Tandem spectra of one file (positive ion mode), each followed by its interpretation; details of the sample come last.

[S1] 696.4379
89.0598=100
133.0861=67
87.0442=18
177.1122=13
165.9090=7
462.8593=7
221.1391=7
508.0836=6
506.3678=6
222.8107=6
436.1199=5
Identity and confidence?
[M+NH4]+ of C30H62O16, probably HO-PEG15-OH, OCCOCCOCCOCCOCCOCCOCCOCCOCCOCCOCCOCCOCCOCCOCCO. Likely class: Organooxygen compounds. RT 2.8 min.
Annotated peaks: 221.1391 C10H21O5+ (piece *CCOCCOCCOCCOCCO); 177.1122 C8H17O4+ (piece *CCOCCOCCOCCO); 133.0861 C6H13O3+ (piece *CCOCCOCCO); 89.0598 C4H9O2+ (piece *CCOCCO); 87.0442 C4H7O2+
Ranked candidates for C30H62O16 [M+NH4]+: HO-PEG15-OH, OCCOCCOCCOCCOCCOCCOCCOCCOCCOCCOCCOCCOCCOCCOCCO, p=87%; not listed, p=13%

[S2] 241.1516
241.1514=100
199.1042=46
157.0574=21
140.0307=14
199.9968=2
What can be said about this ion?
Best ion formula, uncertain: C13H19F2N2+. RT 2.7 min.
Annotated peaks: 241.1514 C13H19F2N2+ precursor; 199.1042 C10H13F2N2+ (C3H6 lost); 157.0574 C7H7F2N2+ (C6H12 lost); 140.0307 C7H4F2N+
Ranked candidates for C13H18F2N2 [M+H]+: 2,6-difluoro-N,N-di(propan-2-yl)benzenecarboximidamide, CC(C)N(C(=N)c1c(F)cccc1F)C(C)C, p=27%; 3,4-difluoro-N,N-di(propan-2-yl)benzenecarboximidamide, CC(C)N(C(=N)c1ccc(F)c(F)c1)C(C)C, p=5%; not listed, p=68%

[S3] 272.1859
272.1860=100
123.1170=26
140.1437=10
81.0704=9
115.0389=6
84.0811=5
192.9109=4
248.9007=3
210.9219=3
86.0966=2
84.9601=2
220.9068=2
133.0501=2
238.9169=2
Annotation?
[M+H]+ of C14H25NO4; a weak lead is COC(=O)CCC(=O)OC1CC(C)(C)NC(C)(C)C1 or something close to it. RT 2.2 min.
Annotated peaks: 272.1860 C14H26NO4+ precursor; 140.1437 C9H18N+; 133.0501 C5H9O4+; 123.1170 C9H15+; 115.0389 C5H7O3+; 86.0966 C5H12N+; 84.0811 C5H10N+; 81.0704 C6H9+
Ranked candidates for C14H25NO4 [M+H]+: COC(=O)CCC(=O)OC1CC(C)(C)NC(C)(C)C1, p=38%; CC1(C)CC(OC(=O)CCCC(=O)O)CC(C)(C)N1, p=37%; not listed, p=25%

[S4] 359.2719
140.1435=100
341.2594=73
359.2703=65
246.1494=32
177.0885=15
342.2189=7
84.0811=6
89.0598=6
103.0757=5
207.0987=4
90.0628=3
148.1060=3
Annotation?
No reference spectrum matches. Formula: undetermined. Low-mass fragments fit 140.1435 C9H18N+, 89.0598 C4H9O2+, 84.0811 C5H10N+. RT 2.4 min.

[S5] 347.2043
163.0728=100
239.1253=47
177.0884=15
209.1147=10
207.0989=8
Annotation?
Tentatively COCNc1nc(N(COC)COC)nc(N(COC)COC)n1 (C13H26N6O5, [M+H]+). Likely class: Triazines. RT 3.1 min.
Annotated peaks: 177.0884 C7H9N6+; 163.0728 C6H7N6+
Ranked candidates for C13H26N6O5 [M+H]+: COCNc1nc(N(COC)COC)nc(N(COC)COC)n1, p=69%; not listed, p=31%

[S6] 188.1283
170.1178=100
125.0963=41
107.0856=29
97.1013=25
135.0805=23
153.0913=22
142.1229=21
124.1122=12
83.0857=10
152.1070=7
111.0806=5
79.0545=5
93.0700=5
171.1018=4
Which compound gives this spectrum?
Tentatively 9-amino-9-oxononanoic acid, NC(=O)CCCCCCCC(=O)O (C9H17NO3, [M+H]+). Likely class: Fatty Acyls. RT 2.4 min.
Annotated peaks: 170.1178 C9H16NO2+ (H2O lost); 153.0913 C9H13O2+ (H2O + NH3 lost); 152.1070 C9H14NO+ (2 H2O lost); 142.1229 C8H16NO+ (CH2O2 lost); 135.0805 C9H11O+ (2 H2O + NH3 lost); 125.0963 C8H13O+ (CH5NO2 lost); 124.1122 C8H14N+ (CH2O2 + H2O lost); 111.0806 C7H11O+ (C2H7NO2 lost); 107.0856 C8H11+ (CH7NO3 lost); 97.1013 C7H13+ (C2H5NO3 lost); 93.0700 C7H9+ (C2H9NO3 lost); 83.0857 C6H11+; 79.0545 C6H7+
Ranked candidates for C9H17NO3 [M+H]+: 9-amino-9-oxononanoic acid, NC(=O)CCCCCCCC(=O)O, p=53%; 8-amino-7-oxononanoic acid, CC(N)C(=O)CCCCCC(=O)O, p=7%; 8-amino-2-methyl-8-oxooctanoic acid, CC(CCCCCC(N)=O)C(=O)O, p=5%; not listed, p=35%

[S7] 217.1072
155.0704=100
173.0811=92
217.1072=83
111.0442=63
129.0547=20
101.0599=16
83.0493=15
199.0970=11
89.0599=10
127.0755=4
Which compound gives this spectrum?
Tentatively Lactone G (AA-DEG), O=C1CCCCC(=O)OCCOCCO1 (C10H16O5, [M+H]+). RT 2.6 min.
Annotated peaks: 217.1072 C10H17O5+ precursor; 199.0970 C10H15O4+ (H2O lost); 173.0811 C8H13O4+ (C2H4O lost); 155.0704 C8H11O3+ (C2H6O2 lost); 129.0547 C6H9O3+ (C4H8O2 lost); 127.0755 C7H11O2+ (C3H6O3 lost); 111.0442 C6H7O2+; 101.0599 C5H9O2+; 89.0599 C4H9O2+; 83.0493 C5H7O+
Ranked candidates for C10H16O5 [M+H]+: Lactone G (AA-DEG), O=C1CCCCC(=O)OCCOCCO1, p=62%; not listed, p=38%

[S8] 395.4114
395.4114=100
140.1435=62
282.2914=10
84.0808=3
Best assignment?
[M+H]+ of C24H50N4, probably HALS: 61260-55-7, CC1(C)CC(NCCCCCCNC2CC(C)(C)NC(C)(C)C2)CC(C)(C)N1. RT 2.7 min.
Annotated peaks: 395.4114 C24H51N4+ precursor; 282.2914 C17H36N3+; 140.1435 C9H18N+ (piece *C1CC(C)(C)NC(C)(C)C1); 84.0808 C5H10N+ tetrahydropyridinium (piperidine type)
Ranked candidates for C24H50N4 [M+H]+: HALS: 61260-55-7, CC1(C)CC(NCCCCCCNC2CC(C)(C)NC(C)(C)C2)CC(C)(C)N1, p=74%; CC1NC(C)(C)CC(NCCCCCCNC2CC(C)(C)NC(C)C2C)C1C, p=5%; not listed, p=21%

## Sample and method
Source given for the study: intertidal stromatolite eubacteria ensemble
Instrument: Q Exactive
Study design: Stromatolite samples from an intertidal pool were profiled by LC-MS/MS for natural products. Four subsamples (flags) were extracted, and one bulk extract was separated into C18 flash chromatography fractions.
Preparation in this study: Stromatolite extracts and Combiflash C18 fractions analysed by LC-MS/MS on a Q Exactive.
Sample metadata: setting: intertidal pool
Study: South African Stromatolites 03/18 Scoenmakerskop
